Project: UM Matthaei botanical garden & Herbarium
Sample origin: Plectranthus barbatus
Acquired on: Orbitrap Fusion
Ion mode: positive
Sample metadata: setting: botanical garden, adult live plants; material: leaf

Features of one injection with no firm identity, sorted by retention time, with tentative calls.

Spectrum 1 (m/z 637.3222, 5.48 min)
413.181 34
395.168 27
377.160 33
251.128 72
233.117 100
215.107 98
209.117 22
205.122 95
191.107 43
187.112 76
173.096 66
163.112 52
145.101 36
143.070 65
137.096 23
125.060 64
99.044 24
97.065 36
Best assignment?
Candidate ion formulas, none certain: C33H49O12+ (score 0.78, explains 96%). Top candidate: [M+H]+ of C33H48O12. Under C33H49O12+: fragment formulas: 413.181 C20H29O9+, 377.160 C20H25O7+, 251.128 C14H19O4+, 233.117 C14H17O3+, 215.107 C14H15O2+, 209.117 C12H17O3+, 205.122 C13H17O2+, 191.107 C12H15O2+, 187.112 C13H15O+, 173.096 C12H13O+, 163.112 C11H15O+, 145.101 C11H13+, 143.070 C7H11O3+, 137.096 C9H13O+, 125.060 C7H9O2+, 99.044 C5H7O2+, 97.065 C6H9O+.

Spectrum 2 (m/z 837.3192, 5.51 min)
519.197 4 C25H31N2O10+
487.172 14 C24H27N2O9+
371.124 2
357.144 34 C19H21N2O5+
343.127 3
339.135 3
339.097 5 C18H15N2O5+
334.092 3
329.150 2
325.118 21 C18H17N2O4+
302.126 2
301.117 4
284.116 2
204.066 100 C11H10NO3+
190.050 2
166.086 14 C9H12NO2+
138.091 2
136.076 2
What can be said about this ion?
Likely formula C41H48N4O15 ([M+H]+, ion C41H49N4O15+). (p = 0.74)

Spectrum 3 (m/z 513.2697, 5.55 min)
333.206 54 C20H29O4+
321.206 38 C19H29O4+
315.195 54 C20H27O3+
303.195 40 C19H27O3+
297.185 27
287.201 43 C19H27O2+
285.185 35 C19H25O2+
275.201 26 C18H27O2+
269.190 19 C19H25O+
257.190 20 C18H25O+
241.195 13 C18H25+
219.102 18 C13H15O3+
205.086 26 C12H13O3+
149.132 14 C11H17+
135.117 24 C10H15+
121.101 54 C9H13+
109.101 100 C8H13+
95.086 31 C7H11+
Annotation?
Likely formula C26H40O10 ([M+H]+, ion C26H41O10+). (p = 0.75)

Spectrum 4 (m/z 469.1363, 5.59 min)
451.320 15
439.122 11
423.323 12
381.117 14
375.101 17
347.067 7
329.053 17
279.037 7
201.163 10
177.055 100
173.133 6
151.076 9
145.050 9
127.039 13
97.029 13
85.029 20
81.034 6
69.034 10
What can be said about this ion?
Small ions: 173.133 C13H17+, 151.076 C9H11O2+, 127.039 C6H7O3+, 97.029 C5H5O2+, 85.029 C4H5O2+.

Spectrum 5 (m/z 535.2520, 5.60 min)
535.251 100 precursor
517.239 14
405.226 10 C21H34NaO6+
373.199 5 C20H30NaO5+
287.237 2 C20H31O+
269.226 26 C20H29+
185.041 1
175.148 1 C13H19+
173.132 1 C13H17+
147.117 1
145.049 2 C6H9O4+
127.039 4 C6H7O3+
109.102 5 C8H13+
109.028 2 C6H5O2+
105.019 1 C3H5O4+
97.029 2 C5H5O2+
85.029 3 C4H5O2+
81.034 1 C5H5O+
What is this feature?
Best ion formula, uncertain: C26H40NaO10+. (p = 0.61)

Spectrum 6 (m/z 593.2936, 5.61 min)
593.293 100 precursor
575.281 19
570.229 4
549.302 18
507.296 3 C28H43O8+
345.210 3
345.169 40 C20H25O5+
327.160 17
317.175 4 C19H25O4+
315.159 13 C19H23O4+
299.163 8 C19H23O3+
285.148 3 C18H21O3+
231.049 3 C9H11O7+
221.181 3
172.070 2
127.039 6 C6H7O3+
109.029 2 C6H5O2+
85.029 5 C4H5O2+
Which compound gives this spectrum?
Best ion formula, uncertain: C29H46NaO11+. (p = 0.57)

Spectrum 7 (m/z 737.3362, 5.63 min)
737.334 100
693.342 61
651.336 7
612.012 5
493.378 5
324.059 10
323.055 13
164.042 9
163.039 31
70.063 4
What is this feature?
Ion formula C35H54NaO15+; adduct and structure open. Another ion of the same compound would help confirm this.

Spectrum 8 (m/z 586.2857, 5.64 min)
407.206 8 C22H31O7+
389.195 17 C22H29O6+
347.185 14 C20H27O5+
329.175 42 C20H25O4+
311.164 100 C20H23O3+
303.231 7 C20H31O2+
301.181 14
293.153 34 C20H21O2+
285.220 14
283.169 24 C19H23O2+
267.211 7 C20H27+
265.159 9 C19H21O+
243.101 6 C15H15O3+
239.107 14 C16H15O2+
227.107 25 C15H15O2+
225.091 47 C15H13O2+
223.112 8 C16H15O+
195.066 9 C10H11O4+
What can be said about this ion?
Likely formula C28H40O12 ([M+NH4]+, ion C28H44NO12+). Class: Prenol lipids. (p = 0.84)

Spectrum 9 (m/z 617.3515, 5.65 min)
617.351 100 precursor
599.341 8 C29H52NaO11+
573.361 30 C28H54NaO10+
569.331 1
555.351 3 C28H52NaO9+
531.349 4 C26H52NaO9+
471.047 1
455.315 2
369.297 15 C20H42NaO4+
351.287 15 C20H40NaO3+
338.036 1
335.673 1
289.053 44 C9H14NaO9+
271.041 1
245.063 11 C8H14NaO7+
149.873 1
Identity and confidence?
Likely formula C29H54O12 ([M+Na]+, ion C29H54NaO12+). (p = 0.88)

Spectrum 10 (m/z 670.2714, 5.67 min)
499.180 5
481.170 5 C23H29O11+
377.159 2
337.127 9
309.133 7 C16H21O6+
233.117 32 C14H17O3+
215.107 64 C14H15O2+
205.122 100 C13H17O2+
187.112 16 C13H15O+
173.096 16 C12H13O+
161.096 12 C11H13O+
159.117 3
145.101 13 C11H13+
133.101 2
133.065 3
121.065 2
105.070 23 C8H9+
69.034 2
Annotation?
Best ion formula, uncertain: C31H44NO15+. A better scan would help confirm this. (p = 0.71)

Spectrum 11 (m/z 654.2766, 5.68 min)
499.183 7 C23H31O12+
355.141 11 C20H21NO5+•
337.129 19 C17H21O7+
233.117 86 C14H17O3+
215.107 100 C14H15O2+
205.122 38 C13H17O2+
197.097 10 C14H13O+
187.112 36 C13H15O+
173.096 65 C12H13O+
161.095 4
159.117 4 C12H15+
145.102 12 C11H13+
143.071 8 C7H11O3+
133.065 20 C9H9O+
125.060 7 C7H9O2+
121.065 17 C8H9O+
105.070 14 C8H9+
99.045 3
Identity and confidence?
Best ion formula, uncertain: C31H44NO14+. (p = 0.81)

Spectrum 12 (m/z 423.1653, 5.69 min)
327.123 5 C19H19O5+
301.107 6 C17H17O5+
283.128 5
283.097 100
281.118 6 C18H17O3+
259.097 26 C15H15O4+
257.117 15 C16H17O3+
257.081 97 C15H13O4+
255.102 17 C16H15O3+
241.086 8 C15H13O3+
239.107 9 C16H15O2+
231.101 4 C14H15O3+
229.087 9 C14H13O3+
213.091 89 C14H13O2+
201.091 5 C13H13O2+
187.112 23 C13H15O+
87.045 6 C4H7O2+
69.034 5 C4H5O+
Which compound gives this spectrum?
Best ion formula, uncertain: C21H27O9+. (p = 0.77)

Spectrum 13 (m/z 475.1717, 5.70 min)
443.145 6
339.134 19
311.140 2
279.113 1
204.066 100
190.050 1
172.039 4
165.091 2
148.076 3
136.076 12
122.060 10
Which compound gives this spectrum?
Candidate ion formulas, none certain: C23H27N2O9+ (score 0.83, explains 100%). Top candidate: [M+H]+ of C23H26N2O9. Under C23H27N2O9+: fragment formulas: 443.145 C22H23N2O8+, 339.134 C19H19N2O4+, 204.066 C11H10NO3+, 172.039 C10H6NO2+, 136.076 C8H10NO+, 122.060 C7H8NO+.

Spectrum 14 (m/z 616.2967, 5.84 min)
351.217 24 C20H31O5+
333.206 100 C20H29O4+
321.206 39 C19H29O4+
315.195 69 C20H27O3+
303.195 35 C19H27O3+
297.185 35 C20H25O2+
287.201 46 C19H27O2+
285.184 23 C19H25O2+
275.200 18 C18H27O2+
219.102 22 C13H15O3+
205.086 28 C12H13O3+
135.117 21 C10H15+
127.039 42 C6H7O3+
121.102 33 C9H13+
109.101 93 C8H13+
105.019 19 C3H5O4+
95.086 23 C7H11+
85.029 29 C4H5O2+
Identity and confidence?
Best ion formula, uncertain: C29H46NO13+. (p = 0.86)

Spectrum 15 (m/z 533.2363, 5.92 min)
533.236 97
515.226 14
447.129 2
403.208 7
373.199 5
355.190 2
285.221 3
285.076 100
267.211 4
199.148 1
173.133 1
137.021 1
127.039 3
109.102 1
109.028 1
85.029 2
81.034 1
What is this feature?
Losses from the precursor: H2O to 515.226. Candidate ion formulas, none certain: C26H38NaO10+ (score 0.77, explains 96%); C22H38N4O9P+ (score 0.10, explains 97%). Top candidate: [M+Na]+ of C26H38O10. Under C26H38NaO10+: main product ions: 515.226 C26H36NaO9+, 403.208 C21H32NaO6+, 373.199 C20H30NaO5+, 285.076 C16H13O5+, 267.211 C20H27+.
